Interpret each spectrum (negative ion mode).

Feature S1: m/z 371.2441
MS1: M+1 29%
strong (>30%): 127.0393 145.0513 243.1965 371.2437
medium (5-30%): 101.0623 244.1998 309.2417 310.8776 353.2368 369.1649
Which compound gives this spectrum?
Ion formula probably C20H35O6-. This ion alone may not settle the call. Eluted at 385 s.
Assigned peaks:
  127.0393 C6H7O3-
  145.0513 C6H9O4-
  243.1965 C14H27O3-
  371.2437 C20H35O6- (precursor)

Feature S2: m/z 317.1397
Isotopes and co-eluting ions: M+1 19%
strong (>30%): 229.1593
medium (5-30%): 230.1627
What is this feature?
Composition C18H21O5-; not identified further. Eluted at 390 s.
Assigned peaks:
  229.1593 C16H21O-

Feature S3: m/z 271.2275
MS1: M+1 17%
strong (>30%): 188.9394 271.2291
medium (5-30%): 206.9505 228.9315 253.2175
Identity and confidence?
Ion formula probably C16H31O3-. Some main peaks are unassigned, so the spectrum may be mixed. Eluted at 422 s.

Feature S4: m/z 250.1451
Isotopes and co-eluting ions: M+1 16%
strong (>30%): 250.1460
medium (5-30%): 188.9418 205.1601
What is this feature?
Composition C14H20NO3-; not identified further. A better scan would help confirm this. Eluted at 496 s.

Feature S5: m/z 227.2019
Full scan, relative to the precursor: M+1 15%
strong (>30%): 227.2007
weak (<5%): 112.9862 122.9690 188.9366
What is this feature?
Composition C14H27O2-; not identified further. Eluted at 512 s.

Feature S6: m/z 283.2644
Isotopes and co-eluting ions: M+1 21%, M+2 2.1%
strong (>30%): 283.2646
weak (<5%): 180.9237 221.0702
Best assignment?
Composition C18H35O2-; not identified further. A better scan would help confirm this. Eluted at 528 s.

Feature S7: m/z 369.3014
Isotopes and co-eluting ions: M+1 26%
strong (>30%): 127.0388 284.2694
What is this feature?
Ion formula probably C22H41O4-. This ion alone may not settle the call. Eluted at 532 s.

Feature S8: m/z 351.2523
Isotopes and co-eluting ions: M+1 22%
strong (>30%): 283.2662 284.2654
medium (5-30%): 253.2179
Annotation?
Composition C19H36NaO4-; not identified further. This ion alone may not settle the call. Eluted at 533 s.

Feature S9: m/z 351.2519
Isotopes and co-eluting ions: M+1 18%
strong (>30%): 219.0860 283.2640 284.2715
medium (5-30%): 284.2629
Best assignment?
C19H36NaO4-; most likely C18H36O2 as [M-H+HCOONa]-. No structure assigned. Class: Fatty Acyls. This ion alone may not settle the call. Eluted at 618 s.
Assigned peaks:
  283.2640 C18H35O2-

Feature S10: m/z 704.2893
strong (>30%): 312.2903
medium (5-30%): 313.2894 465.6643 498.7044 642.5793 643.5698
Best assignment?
Ranked ion formulas (unconfirmed): C42H42NO9- (47% of fragment height). Eluted at 661 s.

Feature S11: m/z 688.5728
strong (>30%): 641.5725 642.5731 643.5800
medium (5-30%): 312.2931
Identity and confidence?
Reads as inorganic or metal-containing ion. Eluted at 663 s.

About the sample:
Acquired on: Bruker timsTOF
Sample: run type: blank
Data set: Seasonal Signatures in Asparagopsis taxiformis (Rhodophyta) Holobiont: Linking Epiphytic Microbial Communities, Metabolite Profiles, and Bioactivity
